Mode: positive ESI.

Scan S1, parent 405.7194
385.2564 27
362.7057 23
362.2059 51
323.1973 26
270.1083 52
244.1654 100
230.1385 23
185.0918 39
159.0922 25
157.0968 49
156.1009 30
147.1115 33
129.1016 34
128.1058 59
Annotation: No confident match or formula. tR 223 s.

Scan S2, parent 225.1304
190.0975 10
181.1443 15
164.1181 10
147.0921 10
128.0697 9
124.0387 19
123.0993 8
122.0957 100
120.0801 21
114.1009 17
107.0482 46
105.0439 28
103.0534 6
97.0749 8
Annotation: Ion formula probably C10H17N4O2+. This spectrum alone may not be enough to confirm it. Estimated probability 0.67. tR 224 s.

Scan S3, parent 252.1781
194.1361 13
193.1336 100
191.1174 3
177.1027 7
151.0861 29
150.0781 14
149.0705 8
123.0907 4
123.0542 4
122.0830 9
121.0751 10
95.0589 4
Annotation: Ion formula probably C12H22N5O+. This scan alone may not settle the call. Estimated probability 0.71. tR 225 s.
Ranked candidates for C12H21N5O [M+H]+: CC(C)C1C(=O)C(CCCNC(=N)N)=NC=C1N 13%; CCC(C)c1ncc(CCCNC(=N)N)[nH]c1=O (in silico) 5%; Arglecin, CC(C)Cc1ncc(CCCNC(=N)N)[nH]c1=O 4%; other 78%

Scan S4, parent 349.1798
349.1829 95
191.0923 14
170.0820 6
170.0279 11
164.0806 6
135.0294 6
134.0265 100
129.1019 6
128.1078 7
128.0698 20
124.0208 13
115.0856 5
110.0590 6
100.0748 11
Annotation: By mass alone: 128.1078 C7H14NO+, 115.0856 C5H11N2O+. tR 229 s.

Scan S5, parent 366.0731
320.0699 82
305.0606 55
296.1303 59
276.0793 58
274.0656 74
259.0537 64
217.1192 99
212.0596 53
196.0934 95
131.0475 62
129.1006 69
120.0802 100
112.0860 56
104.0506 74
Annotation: Precursor loses CH2O2 to 320.0699. Ranked ion formulas (unconfirmed): C15H16N3O6S+ 0.74. Top candidate: [M+H]+ of C15H15N3O6S. tR 230 s.

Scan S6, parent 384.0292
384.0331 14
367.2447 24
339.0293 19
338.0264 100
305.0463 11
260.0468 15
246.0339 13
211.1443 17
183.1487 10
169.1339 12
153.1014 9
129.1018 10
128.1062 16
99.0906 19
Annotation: Precursor loses CH2O2 to 338.0264. Ion C14H14N3O6S2+, likely [M+H]+ of C14H13N3O6S2; structure open. Class: Carboxylic acids and derivatives. This scan alone may not settle the call. Estimated probability 0.89. tR 234 s.

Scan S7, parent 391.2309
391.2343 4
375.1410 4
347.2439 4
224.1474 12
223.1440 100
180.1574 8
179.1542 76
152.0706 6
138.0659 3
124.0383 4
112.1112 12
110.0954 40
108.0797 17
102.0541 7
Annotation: By mass alone: 112.1112 C7H14N+, 102.0541 C4H8NO2+. Ranked ion formulas (unconfirmed): C20H31N4O4+ 0.09. tR 236 s.

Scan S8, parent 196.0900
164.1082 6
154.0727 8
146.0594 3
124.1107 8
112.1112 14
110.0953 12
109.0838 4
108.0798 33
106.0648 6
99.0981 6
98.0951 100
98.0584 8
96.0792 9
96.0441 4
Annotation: Ranked ion formulas (unconfirmed): C9H14N3S+ 0.16. tR 237 s.

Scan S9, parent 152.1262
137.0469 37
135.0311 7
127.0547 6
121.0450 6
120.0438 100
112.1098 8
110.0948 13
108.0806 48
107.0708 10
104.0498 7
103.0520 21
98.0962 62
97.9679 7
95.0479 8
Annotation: Precursor loses 3 H2O to 98.0962. tR 238 s.

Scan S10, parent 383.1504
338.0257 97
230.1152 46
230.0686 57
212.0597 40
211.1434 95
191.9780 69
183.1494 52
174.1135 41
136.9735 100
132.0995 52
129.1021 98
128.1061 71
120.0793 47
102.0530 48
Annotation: By mass alone: 102.0530 C4H8NO2+. tR 239 s.

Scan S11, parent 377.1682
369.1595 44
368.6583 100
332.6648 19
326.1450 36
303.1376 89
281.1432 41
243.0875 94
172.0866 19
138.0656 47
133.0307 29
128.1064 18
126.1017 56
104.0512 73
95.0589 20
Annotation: No confident match or formula. tR 239 s.

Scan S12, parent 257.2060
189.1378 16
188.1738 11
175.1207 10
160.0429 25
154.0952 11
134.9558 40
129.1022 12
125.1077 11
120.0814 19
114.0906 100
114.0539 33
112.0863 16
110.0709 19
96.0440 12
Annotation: By mass alone: 125.1077 C7H13N2+. tR 240 s.

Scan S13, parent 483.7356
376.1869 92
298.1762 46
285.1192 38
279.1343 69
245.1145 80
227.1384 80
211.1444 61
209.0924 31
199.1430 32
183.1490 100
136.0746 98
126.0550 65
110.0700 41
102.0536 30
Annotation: By mass alone: 102.0536 C4H8NO2+. tR 244 s.

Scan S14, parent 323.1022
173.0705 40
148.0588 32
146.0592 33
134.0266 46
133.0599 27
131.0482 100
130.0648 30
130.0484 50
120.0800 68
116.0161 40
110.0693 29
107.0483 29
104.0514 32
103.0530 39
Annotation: No confident match or formula. tR 244 s.

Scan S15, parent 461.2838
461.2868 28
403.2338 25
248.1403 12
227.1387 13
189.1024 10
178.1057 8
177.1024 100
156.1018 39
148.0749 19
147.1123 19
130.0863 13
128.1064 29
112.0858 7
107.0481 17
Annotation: Ranked ion formulas (unconfirmed): C22H41N2O8+ 0.38. tR 245 s.

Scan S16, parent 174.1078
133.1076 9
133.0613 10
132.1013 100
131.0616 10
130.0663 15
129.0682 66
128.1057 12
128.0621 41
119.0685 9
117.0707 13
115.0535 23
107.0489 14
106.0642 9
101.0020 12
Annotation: No annotation. tR 248 s.

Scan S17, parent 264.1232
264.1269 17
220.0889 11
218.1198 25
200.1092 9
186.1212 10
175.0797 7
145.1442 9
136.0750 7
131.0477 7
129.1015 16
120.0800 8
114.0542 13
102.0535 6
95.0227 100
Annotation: Precursor loses CH2O2 to 218.1198. By mass alone: 145.1442 C6H17N4+, 102.0535 C4H8NO2+. Ranked ion formulas (unconfirmed): C11H22NO4S+ 0.24. tR 251 s.

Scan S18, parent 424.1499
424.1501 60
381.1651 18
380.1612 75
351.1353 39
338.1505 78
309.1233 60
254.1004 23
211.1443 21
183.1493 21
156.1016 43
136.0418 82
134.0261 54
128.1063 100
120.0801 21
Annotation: Precursor loses CO2 to 380.1612, C3H2O3 to 338.1505. tR 251 s.

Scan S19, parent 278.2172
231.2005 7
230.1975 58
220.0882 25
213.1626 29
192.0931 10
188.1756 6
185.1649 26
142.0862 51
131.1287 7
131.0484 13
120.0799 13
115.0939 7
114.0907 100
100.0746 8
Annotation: By mass alone: 131.1287 C5H15N4+. Ranked ion formulas (unconfirmed): C11H28N5O3+ 0.10. tR 253 s.

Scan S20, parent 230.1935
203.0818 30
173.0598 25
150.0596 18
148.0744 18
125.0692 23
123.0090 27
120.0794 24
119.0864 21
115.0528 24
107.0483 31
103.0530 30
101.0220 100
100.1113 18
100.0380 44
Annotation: By mass alone: 100.1113 C6H14N+. tR 254 s.

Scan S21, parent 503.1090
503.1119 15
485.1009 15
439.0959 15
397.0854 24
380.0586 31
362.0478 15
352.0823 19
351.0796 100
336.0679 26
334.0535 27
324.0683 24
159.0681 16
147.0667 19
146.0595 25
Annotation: Reads as metal adduct ion. Estimated probability 0.60. tR 258 s.

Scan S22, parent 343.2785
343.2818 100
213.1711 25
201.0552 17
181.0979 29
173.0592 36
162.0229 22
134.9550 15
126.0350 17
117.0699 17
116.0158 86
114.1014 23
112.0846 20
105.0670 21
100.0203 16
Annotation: Unknown. tR 259 s.

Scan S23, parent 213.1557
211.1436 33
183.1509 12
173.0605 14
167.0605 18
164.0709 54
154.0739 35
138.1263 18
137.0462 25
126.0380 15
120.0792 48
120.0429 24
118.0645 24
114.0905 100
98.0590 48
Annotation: Not annotated. tR 260 s.

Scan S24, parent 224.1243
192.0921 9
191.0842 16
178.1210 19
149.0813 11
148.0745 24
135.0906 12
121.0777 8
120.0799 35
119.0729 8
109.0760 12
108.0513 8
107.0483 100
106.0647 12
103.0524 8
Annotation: Precursor loses CH2O2 to 178.1210. Ion formula probably C12H18NO3+. This scan alone may not settle the call. Estimated probability 0.66. tR 261 s.

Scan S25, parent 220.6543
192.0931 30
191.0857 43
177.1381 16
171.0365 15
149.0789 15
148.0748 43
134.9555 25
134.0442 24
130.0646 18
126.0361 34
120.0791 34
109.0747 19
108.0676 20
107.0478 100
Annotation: Unassigned. tR 264 s.

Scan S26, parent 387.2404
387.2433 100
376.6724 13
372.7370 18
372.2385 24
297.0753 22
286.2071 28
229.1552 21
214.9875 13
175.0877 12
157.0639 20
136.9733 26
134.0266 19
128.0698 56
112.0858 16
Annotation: No confident match or formula. tR 266 s.

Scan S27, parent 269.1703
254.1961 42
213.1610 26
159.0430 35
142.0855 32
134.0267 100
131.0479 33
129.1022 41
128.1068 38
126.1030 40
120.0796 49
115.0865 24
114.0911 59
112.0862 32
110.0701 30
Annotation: By mass alone: 115.0865 C5H11N2O+. tR 268 s.

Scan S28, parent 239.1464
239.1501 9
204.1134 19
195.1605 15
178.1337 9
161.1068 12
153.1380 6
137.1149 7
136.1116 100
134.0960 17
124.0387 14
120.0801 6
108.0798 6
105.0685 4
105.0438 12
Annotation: Ion formula probably C11H19N4O2+. This spectrum alone may not be enough to confirm it. Estimated probability 0.53. tR 269 s.

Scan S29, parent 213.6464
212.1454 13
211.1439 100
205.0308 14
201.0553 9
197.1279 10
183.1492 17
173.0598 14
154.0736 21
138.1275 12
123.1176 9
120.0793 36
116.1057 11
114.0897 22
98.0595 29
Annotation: Not annotated. tR 270 s.

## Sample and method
Organism: Photorhabdus or Xenorhabdus
Mass spectrometer: impact
Preparation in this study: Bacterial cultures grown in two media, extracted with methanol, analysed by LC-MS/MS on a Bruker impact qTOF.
Extract: methanol
Method: Bruker impact qTOF LC-MS/MS
Material: bacterial culture extract
Title: PhotoXeno Thai screen
Repository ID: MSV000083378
